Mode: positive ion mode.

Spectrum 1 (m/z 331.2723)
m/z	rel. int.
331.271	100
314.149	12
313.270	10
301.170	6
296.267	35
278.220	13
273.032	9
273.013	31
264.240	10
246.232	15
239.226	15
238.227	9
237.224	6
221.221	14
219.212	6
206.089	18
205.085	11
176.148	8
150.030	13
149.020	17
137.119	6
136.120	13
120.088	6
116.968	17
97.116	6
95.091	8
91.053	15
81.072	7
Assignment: No annotation. Eluted at 2.1 min.

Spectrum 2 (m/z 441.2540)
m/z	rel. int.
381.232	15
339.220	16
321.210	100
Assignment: Ranked ion formulas (unconfirmed): C20H43O6P2+, score 0.32; C29H33N2O2+, score 0.17. Eluted at 2.5 min.

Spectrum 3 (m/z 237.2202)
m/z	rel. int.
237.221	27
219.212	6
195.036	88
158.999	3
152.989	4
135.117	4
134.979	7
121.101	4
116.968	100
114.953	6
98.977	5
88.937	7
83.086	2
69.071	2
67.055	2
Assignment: The ion is C16H29O+. Possibly formed in the source. Some main peaks are unassigned, so the spectrum may be mixed. Eluted at 2.0 min.

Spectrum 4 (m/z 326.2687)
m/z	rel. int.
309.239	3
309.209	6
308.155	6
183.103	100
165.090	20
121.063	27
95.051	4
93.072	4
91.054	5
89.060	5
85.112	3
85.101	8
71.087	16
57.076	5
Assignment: Ranked ion formulas (unconfirmed): C19H36NO3+, score 0.72. If right, neutral C19H35NO3, [M+H]+. If C19H36NO3+: peaks explained: 183.103 C10H15O3+, 85.101 C6H13+, 71.087 C5H11+. Eluted at 1.7 min.

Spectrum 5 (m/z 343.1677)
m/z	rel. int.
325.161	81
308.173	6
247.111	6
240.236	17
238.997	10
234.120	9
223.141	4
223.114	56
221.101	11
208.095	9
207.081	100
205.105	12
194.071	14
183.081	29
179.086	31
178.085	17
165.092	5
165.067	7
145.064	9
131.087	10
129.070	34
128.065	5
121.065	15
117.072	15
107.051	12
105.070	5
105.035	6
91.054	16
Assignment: Small ions: 129.070 C10H9+, 91.054 C7H7+. Often a marker: 91.054 (benzyl or tropylium); isomers are possible. Eluted at 2.0 min.

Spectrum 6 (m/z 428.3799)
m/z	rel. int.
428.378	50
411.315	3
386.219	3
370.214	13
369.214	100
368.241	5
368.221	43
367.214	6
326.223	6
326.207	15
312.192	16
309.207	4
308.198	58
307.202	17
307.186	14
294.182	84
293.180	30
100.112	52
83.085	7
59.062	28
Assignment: Small ions: 100.112 C6H14N+, 83.085 C6H11+. Eluted at 2.0 min.

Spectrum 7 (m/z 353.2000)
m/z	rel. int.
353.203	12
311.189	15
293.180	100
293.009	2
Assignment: Precursor loses C2H2O to 311.189, C2H4O2 to 293.180. Ranked ion formulas (unconfirmed): C16H33O6S+, score 0.49. Eluted at 1.7 min.

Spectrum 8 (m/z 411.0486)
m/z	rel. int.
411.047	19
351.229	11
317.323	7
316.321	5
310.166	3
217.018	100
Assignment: Ranked ion formulas (unconfirmed): C16H15N2O9S+, score 0.31. Eluted at 2.3 min.

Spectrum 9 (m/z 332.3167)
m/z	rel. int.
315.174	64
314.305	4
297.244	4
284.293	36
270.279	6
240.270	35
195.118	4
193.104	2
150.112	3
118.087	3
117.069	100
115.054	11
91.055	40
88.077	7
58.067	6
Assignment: Small ions: 117.069 C9H9+, 115.054 C9H7+, 91.055 C7H7+. Often a marker: 91.055 (benzyl or tropylium); isomers are possible. Eluted at 1.7 min.

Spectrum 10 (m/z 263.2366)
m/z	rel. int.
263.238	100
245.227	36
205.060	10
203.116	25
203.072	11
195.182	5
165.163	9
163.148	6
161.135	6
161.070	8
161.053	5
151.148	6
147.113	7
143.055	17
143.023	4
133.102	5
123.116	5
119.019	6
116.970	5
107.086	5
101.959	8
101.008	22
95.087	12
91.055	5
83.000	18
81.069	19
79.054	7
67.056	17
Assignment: Precursor loses H2O to 245.227. The ion is C18H31O+. A better scan would help confirm this. Eluted at 2.3 min.

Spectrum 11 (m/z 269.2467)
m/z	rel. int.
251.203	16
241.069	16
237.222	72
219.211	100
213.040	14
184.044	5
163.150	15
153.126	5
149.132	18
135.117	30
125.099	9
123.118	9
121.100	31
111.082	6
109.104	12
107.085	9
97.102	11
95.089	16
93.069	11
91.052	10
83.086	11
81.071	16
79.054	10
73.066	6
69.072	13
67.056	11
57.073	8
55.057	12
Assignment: Precursor loses CH4O to 237.222. Ranked ion formulas (unconfirmed): C17H33O2+, score 0.64. If right, neutral C17H32O2, [M+H]+. If C17H33O2+: peaks explained: 237.222 C16H29O+, 219.211 C16H27+, 135.117 C10H15+, 121.100 C9H13+. Eluted at 1.9 min.

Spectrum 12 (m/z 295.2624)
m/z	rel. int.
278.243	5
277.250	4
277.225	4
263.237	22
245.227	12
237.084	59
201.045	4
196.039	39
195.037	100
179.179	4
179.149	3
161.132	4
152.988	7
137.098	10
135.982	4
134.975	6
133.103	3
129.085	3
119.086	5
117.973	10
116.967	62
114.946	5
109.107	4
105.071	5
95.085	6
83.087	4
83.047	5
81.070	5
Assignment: Precursor loses CH4O to 263.237. Small ions: 95.085 C7H11+. Eluted at 2.1 min.

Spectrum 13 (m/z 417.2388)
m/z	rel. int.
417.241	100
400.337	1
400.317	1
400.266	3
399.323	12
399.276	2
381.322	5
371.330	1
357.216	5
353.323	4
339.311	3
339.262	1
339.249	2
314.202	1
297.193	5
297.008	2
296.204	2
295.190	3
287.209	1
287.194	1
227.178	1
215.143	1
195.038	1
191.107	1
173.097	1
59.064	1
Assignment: Best ion formula, uncertain: C23H38KO4+. Another ion of the same compound would help confirm this. Eluted at 2.3 min.

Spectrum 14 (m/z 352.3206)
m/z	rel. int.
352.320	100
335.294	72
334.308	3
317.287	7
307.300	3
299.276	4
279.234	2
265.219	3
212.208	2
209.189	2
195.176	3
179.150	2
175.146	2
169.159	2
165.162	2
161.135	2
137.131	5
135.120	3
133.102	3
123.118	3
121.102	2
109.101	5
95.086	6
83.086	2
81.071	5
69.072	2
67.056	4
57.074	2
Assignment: Precursor loses NH3 to 335.294. Best ion formula, uncertain: C22H42NO2+. This spectrum alone may not be enough to confirm it. Estimated probability 0.58. Eluted at 2.1 min.

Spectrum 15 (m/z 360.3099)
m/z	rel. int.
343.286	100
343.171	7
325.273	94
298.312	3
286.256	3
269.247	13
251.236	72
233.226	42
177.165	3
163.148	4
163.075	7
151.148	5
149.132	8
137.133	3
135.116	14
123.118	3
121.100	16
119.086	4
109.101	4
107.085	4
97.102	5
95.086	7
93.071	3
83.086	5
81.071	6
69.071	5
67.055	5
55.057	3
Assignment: Precursor loses NH3 to 343.286, H2O + NH3 to 325.273, C3H9NO2 to 269.247. Fragments: 343.286 C20H39O4+, 325.273 C20H37O3+, 251.236 C17H31O+. Likely formula C20H38O4 ([M+NH4]+, ion C20H42NO4+). Likely class: Glycerolipids. Estimated probability 0.95. Eluted at 2.5 min.

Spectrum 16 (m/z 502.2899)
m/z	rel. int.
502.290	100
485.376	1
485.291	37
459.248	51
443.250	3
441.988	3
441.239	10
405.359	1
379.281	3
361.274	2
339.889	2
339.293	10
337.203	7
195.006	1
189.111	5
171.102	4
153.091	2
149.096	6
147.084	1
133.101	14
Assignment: Likely the lipid LPE 18:1 (C23H46NO7P, [M+Na]+). Another ion of the same compound would help confirm this. Estimated probability 0.87. Eluted at 2.0 min.

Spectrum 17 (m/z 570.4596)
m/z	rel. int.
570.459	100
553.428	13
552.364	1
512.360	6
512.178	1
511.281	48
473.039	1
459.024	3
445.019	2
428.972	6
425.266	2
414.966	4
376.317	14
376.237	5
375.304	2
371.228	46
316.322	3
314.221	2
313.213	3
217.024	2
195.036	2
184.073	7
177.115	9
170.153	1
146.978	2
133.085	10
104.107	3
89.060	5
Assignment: Peaks explained: 371.228 C16H35O9+, 89.060 C4H9O2+. Likely formula C29H60O9 ([M+NH4]+, ion C29H64NO9+). Eluted at 2.2 min.

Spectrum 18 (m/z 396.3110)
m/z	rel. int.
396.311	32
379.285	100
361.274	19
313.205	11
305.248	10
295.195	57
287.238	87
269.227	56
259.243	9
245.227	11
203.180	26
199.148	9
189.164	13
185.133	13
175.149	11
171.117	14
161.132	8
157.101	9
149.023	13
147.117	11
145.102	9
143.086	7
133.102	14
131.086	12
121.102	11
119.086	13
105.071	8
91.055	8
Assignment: Precursor loses NH3 to 379.285, H2O + NH3 to 361.274, C3H9NO2 to 305.248. Fragment formulas: 379.285 C23H39O4+, 287.238 C20H31O+, 269.227 C20H29+. A weak lead: MG 20:4, C23H38O4, [M+NH4]+. Estimated probability 0.65. Eluted at 2.2 min.

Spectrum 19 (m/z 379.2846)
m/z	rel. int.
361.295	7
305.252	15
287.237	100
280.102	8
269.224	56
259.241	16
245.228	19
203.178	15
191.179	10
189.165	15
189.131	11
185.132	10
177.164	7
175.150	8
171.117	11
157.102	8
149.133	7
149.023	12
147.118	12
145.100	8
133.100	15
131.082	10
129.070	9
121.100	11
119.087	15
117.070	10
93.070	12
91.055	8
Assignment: Small ions: 171.117 C13H15+, 119.087 C9H11+, 93.070 C7H9+. Eluted at 2.3 min.

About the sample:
Organism or sample type: Homo sapiens
Strain: Huh-7
Method: positive mode QTOF
Material: cultured liver cells
Study: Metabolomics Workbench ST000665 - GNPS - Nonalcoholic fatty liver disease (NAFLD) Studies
